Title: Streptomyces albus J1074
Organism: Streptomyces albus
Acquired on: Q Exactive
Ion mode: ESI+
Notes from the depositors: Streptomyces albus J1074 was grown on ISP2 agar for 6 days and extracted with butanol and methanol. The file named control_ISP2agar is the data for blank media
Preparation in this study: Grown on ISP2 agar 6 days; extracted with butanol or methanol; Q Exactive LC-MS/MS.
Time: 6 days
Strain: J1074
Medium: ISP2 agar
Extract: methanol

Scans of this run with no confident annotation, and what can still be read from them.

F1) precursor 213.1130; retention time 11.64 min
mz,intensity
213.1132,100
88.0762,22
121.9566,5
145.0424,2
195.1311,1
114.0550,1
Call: Small ions: 88.0762 C4H10NO+. Formula: undetermined. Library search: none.

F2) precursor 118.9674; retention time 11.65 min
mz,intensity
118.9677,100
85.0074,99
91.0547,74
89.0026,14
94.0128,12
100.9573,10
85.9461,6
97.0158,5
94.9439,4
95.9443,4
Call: Formula: undetermined. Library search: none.

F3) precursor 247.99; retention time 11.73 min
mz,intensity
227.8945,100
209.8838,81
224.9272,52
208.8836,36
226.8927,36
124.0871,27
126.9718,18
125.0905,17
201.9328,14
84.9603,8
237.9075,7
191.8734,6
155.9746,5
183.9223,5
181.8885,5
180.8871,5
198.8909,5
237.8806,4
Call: Reads as inorganic or metal-containing ion. (p = 0.65)

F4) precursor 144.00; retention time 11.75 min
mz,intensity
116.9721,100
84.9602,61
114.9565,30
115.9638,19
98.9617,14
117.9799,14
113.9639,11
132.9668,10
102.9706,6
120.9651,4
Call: Reads as inorganic or metal-containing ion. (p = 0.80)

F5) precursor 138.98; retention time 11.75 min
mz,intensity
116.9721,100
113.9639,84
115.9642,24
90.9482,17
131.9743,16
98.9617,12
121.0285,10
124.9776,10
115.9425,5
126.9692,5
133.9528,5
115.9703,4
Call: Reads as inorganic or metal-containing ion. (p = 0.80)

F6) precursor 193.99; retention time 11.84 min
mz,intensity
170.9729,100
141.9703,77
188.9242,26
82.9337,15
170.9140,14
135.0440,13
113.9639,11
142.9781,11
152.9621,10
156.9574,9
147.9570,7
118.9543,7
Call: Reads as inorganic or metal-containing ion. (p = 0.80)

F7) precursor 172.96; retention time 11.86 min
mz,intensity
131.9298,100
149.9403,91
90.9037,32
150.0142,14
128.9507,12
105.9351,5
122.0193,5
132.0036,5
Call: Reads as inorganic or metal-containing ion. (p = 0.80)

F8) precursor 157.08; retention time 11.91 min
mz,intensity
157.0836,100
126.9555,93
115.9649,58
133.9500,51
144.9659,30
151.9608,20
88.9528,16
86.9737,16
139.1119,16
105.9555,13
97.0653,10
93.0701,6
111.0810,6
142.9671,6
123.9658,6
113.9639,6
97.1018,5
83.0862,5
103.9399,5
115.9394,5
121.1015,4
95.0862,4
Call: Small ions: 97.1018 C7H13+, 93.0701 C7H9+, 83.0862 C6H11+. Formula: undetermined. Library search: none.

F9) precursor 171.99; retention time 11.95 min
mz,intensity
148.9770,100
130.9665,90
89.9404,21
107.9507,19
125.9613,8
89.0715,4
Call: Reads as inorganic or metal-containing ion. (p = 0.80)

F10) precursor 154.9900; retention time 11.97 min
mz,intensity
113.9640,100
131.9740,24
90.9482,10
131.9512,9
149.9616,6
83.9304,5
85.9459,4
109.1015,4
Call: Reads as inorganic or metal-containing ion. (p = 0.80)

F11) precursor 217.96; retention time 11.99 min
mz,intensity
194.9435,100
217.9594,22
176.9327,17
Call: Reads as inorganic or metal-containing ion. (p = 0.80)
